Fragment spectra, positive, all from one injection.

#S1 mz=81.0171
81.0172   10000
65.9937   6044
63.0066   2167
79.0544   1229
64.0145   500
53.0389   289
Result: Neutral losses: H2O to 63.0066. Eluted at 1050 s.

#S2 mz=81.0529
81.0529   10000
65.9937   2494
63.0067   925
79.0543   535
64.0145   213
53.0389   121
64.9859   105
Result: Ion formula probably C5H6N+. What was isolated is the M+1 isotope of that ion. Eluted at 1037 s.

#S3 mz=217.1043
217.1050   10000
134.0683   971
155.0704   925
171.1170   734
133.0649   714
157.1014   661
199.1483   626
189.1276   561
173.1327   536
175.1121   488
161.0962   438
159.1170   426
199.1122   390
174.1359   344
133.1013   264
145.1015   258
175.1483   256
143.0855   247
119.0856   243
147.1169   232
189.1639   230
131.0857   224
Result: Low-mass fragments fit 171.1170 C13H15+, 159.1170 C12H15+, 157.1014 C12H13+, 145.1015 C11H13+, 133.1013 C10H13+. Eluted at 1024 s.

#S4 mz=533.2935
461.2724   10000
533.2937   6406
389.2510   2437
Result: Main product ions: 461.2724 C21H42NaO9+, 389.2510 C18H38NaO7+. Ion C24H46NaO11+, likely [M+Na]+ of C24H46O11; structure open. Eluted at 1042 s.

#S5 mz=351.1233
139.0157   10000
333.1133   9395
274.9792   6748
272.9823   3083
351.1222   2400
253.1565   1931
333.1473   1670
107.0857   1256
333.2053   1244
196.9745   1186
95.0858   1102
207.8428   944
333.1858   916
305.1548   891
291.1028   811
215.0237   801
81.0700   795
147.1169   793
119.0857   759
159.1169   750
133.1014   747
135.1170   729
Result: Neutral losses: H2O to 333.1133. Ion formula probably C21H19O5+. A better scan would help confirm this. Eluted at 1048 s.

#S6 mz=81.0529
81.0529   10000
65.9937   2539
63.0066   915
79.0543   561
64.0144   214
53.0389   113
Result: Ion formula probably C5H6N+. What was isolated is the M+1 isotope of that ion. Eluted at 1025 s.

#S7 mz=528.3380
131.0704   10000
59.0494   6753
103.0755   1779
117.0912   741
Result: Ion C24H50NO11+, likely [M+NH4]+ of C24H46O11; structure open. Eluted at 1042 s.

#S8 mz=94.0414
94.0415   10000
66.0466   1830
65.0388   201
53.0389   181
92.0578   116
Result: Neutral losses: CO to 66.0466. Low-mass fragments fit 65.0388 C5H5+, 53.0389 C4H5+. Eluted at 1025 s.

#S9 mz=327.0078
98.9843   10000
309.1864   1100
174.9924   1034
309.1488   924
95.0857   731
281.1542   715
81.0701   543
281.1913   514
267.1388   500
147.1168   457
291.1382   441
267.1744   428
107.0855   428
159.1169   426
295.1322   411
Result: The ion is C9H19Cl3O4P+. Class: Organic phosphoric acids and derivatives. A better scan would help confirm this. Eluted at 1055 s.

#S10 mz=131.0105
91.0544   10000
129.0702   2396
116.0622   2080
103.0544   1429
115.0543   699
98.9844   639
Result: Reads as inorganic or metal-containing ion. A better scan would help confirm this. Eluted at 1051 s.

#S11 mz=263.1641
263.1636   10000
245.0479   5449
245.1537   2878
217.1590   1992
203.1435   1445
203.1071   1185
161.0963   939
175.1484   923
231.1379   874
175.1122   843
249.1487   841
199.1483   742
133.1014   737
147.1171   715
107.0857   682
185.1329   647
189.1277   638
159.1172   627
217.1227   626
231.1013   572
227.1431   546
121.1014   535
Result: Neutral losses: H2O to 245.1537, CH4O to 231.1379, CH2O2 to 217.1590, C2H4O2 to 203.1435. Assigned ions: 245.1537 C16H21O2+, 217.1590 C15H21O+, 203.1435 C14H19O+. The ion is C16H23O3+. Eluted at 1037 s.

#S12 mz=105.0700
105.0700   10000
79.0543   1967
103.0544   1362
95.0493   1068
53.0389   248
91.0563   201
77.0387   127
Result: Assigned ions: 79.0543 C6H7+, 77.0387 C6H5+, 53.0389 C4H5+. The ion is C8H9+. Eluted at 1042 s.

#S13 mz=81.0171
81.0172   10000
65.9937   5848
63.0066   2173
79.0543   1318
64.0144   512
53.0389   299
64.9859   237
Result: Neutral losses: H2O to 63.0066. Eluted at 1039 s.

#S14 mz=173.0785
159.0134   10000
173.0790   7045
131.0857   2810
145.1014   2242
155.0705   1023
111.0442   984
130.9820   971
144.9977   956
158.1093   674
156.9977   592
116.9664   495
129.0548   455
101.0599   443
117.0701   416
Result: Ion formula probably C6H14NaO4+. This ion alone may not settle the call. Eluted at 1041 s.

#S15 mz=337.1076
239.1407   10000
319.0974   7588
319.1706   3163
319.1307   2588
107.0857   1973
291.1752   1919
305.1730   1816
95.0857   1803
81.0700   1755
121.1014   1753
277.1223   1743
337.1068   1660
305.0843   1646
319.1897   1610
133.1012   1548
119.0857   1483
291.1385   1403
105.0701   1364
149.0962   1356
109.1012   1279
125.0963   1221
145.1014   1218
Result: Neutral losses: H2O to 319.0974. Low-mass fragments fit 133.1012 C10H13+, 121.1014 C9H13+, 107.0857 C8H11+, 95.0857 C7H11+, 81.0700 C6H9+. Eluted at 1038 s.

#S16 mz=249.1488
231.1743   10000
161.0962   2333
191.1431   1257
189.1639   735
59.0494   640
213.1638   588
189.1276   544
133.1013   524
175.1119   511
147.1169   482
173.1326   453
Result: Fragments: 191.1431 C13H19O+, 189.1276 C13H17O+, 161.0962 C11H13O+, 59.0494 C3H7O+. Ion C15H21O3+, likely [M+H]+ of C15H20O3; structure open. Much of the strong signal is not assigned to this ion. Eluted at 1034 s.

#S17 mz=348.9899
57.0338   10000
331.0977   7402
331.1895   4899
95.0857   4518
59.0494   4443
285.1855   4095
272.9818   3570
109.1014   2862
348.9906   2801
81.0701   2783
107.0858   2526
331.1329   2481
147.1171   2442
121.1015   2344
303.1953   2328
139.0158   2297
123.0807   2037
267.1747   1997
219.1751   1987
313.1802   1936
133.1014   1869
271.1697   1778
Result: Ion formula probably C9H18Cl3NaO4P+. A better scan would help confirm this. Eluted at 1054 s.

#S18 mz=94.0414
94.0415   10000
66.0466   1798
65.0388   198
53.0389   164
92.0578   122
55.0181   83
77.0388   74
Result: Neutral losses: CO to 66.0466. Low-mass fragments fit 65.0388 C5H5+, 53.0389 C4H5+. Eluted at 1036 s.

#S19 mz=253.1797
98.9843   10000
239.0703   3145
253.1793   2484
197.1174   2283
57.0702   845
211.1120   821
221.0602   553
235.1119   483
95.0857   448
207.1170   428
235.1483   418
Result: Neutral losses: C4H8 to 197.1174. The ion is C15H25O3+. A better scan would help confirm this. Eluted at 1055 s.

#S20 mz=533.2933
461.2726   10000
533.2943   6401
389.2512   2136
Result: Fragments: 461.2726 C21H42NaO9+, 389.2512 C18H38NaO7+. Ion C24H46NaO11+, likely [M+Na]+ of C24H46O11; structure open. Eluted at 1031 s.

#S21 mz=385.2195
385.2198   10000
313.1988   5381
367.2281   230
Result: Formula candidates: C24H33O2S+, score 0.63; C18H34NaO7+, score 0.11. Eluted at 1053 s.

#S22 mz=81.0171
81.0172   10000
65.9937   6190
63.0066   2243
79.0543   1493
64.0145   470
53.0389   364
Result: Neutral losses: H2O to 63.0066. Eluted at 1029 s.

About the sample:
Instrument: Q Exactive HF
Preparation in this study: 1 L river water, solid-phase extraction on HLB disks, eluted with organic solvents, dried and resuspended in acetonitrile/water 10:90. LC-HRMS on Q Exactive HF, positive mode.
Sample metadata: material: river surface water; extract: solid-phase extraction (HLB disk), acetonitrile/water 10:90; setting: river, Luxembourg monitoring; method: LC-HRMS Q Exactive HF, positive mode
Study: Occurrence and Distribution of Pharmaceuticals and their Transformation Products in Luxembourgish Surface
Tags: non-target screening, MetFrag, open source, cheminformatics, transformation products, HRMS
